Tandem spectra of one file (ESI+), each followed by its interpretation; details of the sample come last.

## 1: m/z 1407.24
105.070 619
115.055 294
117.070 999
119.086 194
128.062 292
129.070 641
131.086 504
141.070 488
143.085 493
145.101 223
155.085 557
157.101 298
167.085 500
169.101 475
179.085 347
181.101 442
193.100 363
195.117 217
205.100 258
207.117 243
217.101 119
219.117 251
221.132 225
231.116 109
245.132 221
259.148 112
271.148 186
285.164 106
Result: Small ions: 169.101 C13H13+, 157.101 C12H13+, 155.085 C12H11+, 145.101 C11H13+, 143.085 C11H11+, 141.070 C11H9+, 131.086 C10H11+, 129.070 C10H9+, 119.086 C9H11+, 117.070 C9H9+, 115.055 C9H7+, 105.070 C8H9+. It comes off at 7.6 min.

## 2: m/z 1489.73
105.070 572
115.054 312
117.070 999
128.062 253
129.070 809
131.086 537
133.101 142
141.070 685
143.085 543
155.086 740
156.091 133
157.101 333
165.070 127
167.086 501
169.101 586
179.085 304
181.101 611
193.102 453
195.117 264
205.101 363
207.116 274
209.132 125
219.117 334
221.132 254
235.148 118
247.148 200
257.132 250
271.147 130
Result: Small ions: 169.101 C13H13+, 157.101 C12H13+, 155.086 C12H11+, 143.085 C11H11+, 141.070 C11H9+, 133.101 C10H13+, 131.086 C10H11+, 129.070 C10H9+, 117.070 C9H9+, 115.054 C9H7+, 105.070 C8H9+. It comes off at 7.7 min.

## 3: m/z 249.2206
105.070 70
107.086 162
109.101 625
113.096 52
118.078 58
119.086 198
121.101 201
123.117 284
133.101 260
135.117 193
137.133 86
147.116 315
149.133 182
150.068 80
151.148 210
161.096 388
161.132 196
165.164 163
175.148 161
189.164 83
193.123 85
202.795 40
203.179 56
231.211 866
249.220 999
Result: Small ions: 165.164 C12H21+, 161.132 C12H17+, 151.148 C11H19+, 149.133 C11H17+, 147.116 C11H15+, 137.133 C10H17+, 135.117 C10H15+, 133.101 C10H13+, 123.117 C9H15+, 119.086 C9H11+, 113.096 C7H13O+, 109.101 C8H13+, 107.086 C8H11+, 105.070 C8H9+. It comes off at 7.5 min.

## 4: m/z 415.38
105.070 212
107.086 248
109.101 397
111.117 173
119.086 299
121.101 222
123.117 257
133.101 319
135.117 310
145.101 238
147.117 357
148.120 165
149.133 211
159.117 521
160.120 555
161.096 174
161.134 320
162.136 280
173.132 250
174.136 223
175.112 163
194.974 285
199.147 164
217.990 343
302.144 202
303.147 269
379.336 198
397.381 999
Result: Small ions: 173.132 C13H17+, 159.117 C12H15+, 147.117 C11H15+, 145.101 C11H13+, 135.117 C10H15+, 133.101 C10H13+, 123.117 C9H15+, 119.086 C9H11+, 111.117 C8H15+, 109.101 C8H13+, 107.086 C8H11+, 105.070 C8H9+. It comes off at 7.6 min.

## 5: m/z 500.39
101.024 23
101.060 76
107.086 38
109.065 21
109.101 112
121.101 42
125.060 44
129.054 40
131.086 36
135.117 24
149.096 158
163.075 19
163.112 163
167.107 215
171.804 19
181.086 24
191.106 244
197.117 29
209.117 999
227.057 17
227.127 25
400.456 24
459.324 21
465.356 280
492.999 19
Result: Small ions: 163.112 C11H15O+, 149.096 C10H13O+, 109.101 C8H13+, 101.060 C5H9O2+. It comes off at 7.4 min.

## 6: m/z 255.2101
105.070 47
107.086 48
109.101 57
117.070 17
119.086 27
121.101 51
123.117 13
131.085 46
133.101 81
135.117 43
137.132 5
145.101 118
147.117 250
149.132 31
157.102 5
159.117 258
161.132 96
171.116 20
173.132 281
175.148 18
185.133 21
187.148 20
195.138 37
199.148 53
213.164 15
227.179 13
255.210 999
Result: Small ions: 173.132 C13H17+, 171.116 C13H15+, 161.132 C12H17+, 159.117 C12H15+, 149.132 C11H17+, 147.117 C11H15+, 145.101 C11H13+, 135.117 C10H15+, 133.101 C10H13+, 131.085 C10H11+, 119.086 C9H11+, 117.070 C9H9+, 109.101 C8H13+, 107.086 C8H11+, 105.070 C8H9+. It comes off at 7.4 min.

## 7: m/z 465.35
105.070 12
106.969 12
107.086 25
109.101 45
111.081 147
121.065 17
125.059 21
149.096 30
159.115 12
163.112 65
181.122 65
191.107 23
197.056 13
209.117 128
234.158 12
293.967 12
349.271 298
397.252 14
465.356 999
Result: Small ions: 163.112 C11H15O+, 149.096 C10H13O+, 121.065 C8H9O+, 111.081 C7H11O+, 109.101 C8H13+, 107.086 C8H11+. It comes off at 7.4 min.

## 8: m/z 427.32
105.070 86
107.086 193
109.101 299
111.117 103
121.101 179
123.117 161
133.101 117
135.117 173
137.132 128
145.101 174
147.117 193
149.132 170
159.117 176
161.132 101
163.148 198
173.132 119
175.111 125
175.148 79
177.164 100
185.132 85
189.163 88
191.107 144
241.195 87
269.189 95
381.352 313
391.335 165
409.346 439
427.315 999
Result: Small ions: 173.132 C13H17+, 163.148 C12H19+, 161.132 C12H17+, 159.117 C12H15+, 149.132 C11H17+, 147.117 C11H15+, 145.101 C11H13+, 137.132 C10H17+, 135.117 C10H15+, 133.101 C10H13+, 123.117 C9H15+, 111.117 C8H15+, 109.101 C8H13+, 107.086 C8H11+, 105.070 C8H9+. It comes off at 7.4 min.

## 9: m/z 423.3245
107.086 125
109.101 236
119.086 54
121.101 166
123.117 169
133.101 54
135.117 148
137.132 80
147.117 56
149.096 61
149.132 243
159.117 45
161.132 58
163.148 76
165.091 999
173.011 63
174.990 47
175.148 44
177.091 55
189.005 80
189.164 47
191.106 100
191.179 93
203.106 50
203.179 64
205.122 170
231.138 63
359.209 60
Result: Small ions: 163.148 C12H19+, 161.132 C12H17+, 149.132 C11H17+, 149.096 C10H13O+, 147.117 C11H15+, 137.132 C10H17+, 135.117 C10H15+, 133.101 C10H13+, 123.117 C9H15+, 119.086 C9H11+, 109.101 C8H13+, 107.086 C8H11+. It comes off at 7.5 min.

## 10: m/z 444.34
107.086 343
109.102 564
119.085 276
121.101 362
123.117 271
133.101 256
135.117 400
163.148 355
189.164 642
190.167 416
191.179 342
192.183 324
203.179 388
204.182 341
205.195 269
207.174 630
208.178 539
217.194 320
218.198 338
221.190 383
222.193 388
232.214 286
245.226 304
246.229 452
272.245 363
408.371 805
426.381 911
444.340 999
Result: Small ions: 163.148 C12H19+, 135.117 C10H15+, 133.101 C10H13+, 123.117 C9H15+, 119.085 C9H11+, 109.102 C8H13+, 107.086 C8H11+. It comes off at 7.4 min.

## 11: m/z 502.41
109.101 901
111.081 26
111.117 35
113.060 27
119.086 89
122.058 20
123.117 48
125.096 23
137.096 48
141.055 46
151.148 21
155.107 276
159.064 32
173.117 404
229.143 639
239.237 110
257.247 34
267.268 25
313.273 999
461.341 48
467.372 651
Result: Small ions: 173.117 C9H17O3+, 155.107 C9H15O2+, 119.086 C9H11+, 109.101 C8H13+. It comes off at 7.6 min.

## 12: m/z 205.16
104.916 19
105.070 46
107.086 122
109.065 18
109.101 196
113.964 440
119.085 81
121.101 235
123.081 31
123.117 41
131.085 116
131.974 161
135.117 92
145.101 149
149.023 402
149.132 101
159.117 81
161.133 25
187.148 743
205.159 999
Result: Small ions: 159.117 C12H15+, 149.132 C11H17+, 145.101 C11H13+, 135.117 C10H15+, 131.085 C10H11+, 123.117 C9H15+, 119.085 C9H11+, 109.101 C8H13+, 107.086 C8H11+, 105.070 C8H9+. It comes off at 7.4 min.

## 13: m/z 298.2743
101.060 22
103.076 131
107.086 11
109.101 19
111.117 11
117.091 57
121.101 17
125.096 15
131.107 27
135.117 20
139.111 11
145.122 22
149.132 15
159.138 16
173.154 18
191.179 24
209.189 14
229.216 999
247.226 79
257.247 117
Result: Small ions: 117.091 C6H13O2+, 103.076 C5H11O2+. It comes off at 7.5 min.

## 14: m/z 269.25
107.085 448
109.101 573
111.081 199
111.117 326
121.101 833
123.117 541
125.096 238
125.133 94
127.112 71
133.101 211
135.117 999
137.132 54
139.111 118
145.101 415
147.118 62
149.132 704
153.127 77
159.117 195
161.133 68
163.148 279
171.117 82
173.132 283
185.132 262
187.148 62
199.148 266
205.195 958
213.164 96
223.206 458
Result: Small ions: 127.112 C8H15O+. It comes off at 7.4 min.

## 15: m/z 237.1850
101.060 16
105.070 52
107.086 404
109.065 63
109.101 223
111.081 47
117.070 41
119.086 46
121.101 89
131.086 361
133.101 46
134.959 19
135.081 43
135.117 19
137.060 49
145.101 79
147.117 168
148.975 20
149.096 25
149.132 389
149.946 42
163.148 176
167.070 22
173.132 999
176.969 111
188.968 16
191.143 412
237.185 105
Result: Small ions: 163.148 C12H19+, 149.132 C11H17+, 147.117 C11H15+, 109.101 C8H13+, 109.065 C7H9O+, 107.086 C8H11+, 105.070 C8H9+. It comes off at 7.4 min.

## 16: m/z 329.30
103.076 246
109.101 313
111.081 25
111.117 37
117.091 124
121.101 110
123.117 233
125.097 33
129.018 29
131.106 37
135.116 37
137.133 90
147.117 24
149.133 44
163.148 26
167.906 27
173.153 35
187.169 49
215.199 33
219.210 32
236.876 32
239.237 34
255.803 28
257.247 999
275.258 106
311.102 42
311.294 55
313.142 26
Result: Small ions: 123.117 C9H15+, 117.091 C6H13O2+, 109.101 C8H13+, 103.076 C5H11O2+. It comes off at 7.4 min.

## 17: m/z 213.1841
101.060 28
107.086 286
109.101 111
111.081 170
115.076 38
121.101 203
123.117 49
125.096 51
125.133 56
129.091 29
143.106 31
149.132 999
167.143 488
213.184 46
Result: Small ions: 167.143 C11H19O+, 125.133 C9H17+, 125.096 C8H13O+, 111.081 C7H11O+, 109.101 C8H13+. It comes off at 7.7 min.

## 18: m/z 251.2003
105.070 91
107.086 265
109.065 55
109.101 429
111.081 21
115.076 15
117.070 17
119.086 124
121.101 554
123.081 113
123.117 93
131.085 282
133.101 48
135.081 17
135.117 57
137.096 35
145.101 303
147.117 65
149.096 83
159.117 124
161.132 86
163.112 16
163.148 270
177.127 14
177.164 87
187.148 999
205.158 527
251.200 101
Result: Small ions: 163.148 C12H19+, 161.132 C12H17+, 147.117 C11H15+, 135.117 C10H15+, 123.117 C9H15+, 123.081 C8H11O+, 119.086 C9H11+, 109.101 C8H13+, 109.065 C7H9O+, 107.086 C8H11+, 105.070 C8H9+. It comes off at 7.4 min.

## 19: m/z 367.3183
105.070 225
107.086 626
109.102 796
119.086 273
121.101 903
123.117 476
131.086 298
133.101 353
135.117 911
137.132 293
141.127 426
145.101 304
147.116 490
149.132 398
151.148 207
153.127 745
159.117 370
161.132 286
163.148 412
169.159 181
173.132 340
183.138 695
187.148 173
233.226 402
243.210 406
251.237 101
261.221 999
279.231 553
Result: Small ions: 163.148 C12H19+, 161.132 C12H17+, 159.117 C12H15+, 153.127 C10H17O+, 151.148 C11H19+, 149.132 C11H17+, 147.116 C11H15+, 145.101 C11H13+, 141.127 C9H17O+, 137.132 C10H17+, 135.117 C10H15+, 133.101 C10H13+, 131.086 C10H11+, 123.117 C9H15+, 119.086 C9H11+, 109.102 C8H13+, 107.086 C8H11+, 105.070 C8H9+. It comes off at 7.5 min.

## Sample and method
Listed for the study as a whole: Homo sapiens, Felis catus
Mass spectrometer: qExactive
Study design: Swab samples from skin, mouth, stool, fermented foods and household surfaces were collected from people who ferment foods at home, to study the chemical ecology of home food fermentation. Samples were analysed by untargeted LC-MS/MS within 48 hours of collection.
Extract: 70% methanol swab extract
Method: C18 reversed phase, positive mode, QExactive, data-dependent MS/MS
Project: Fermentation Festival Samples GNPS
Keywords: Fermentation
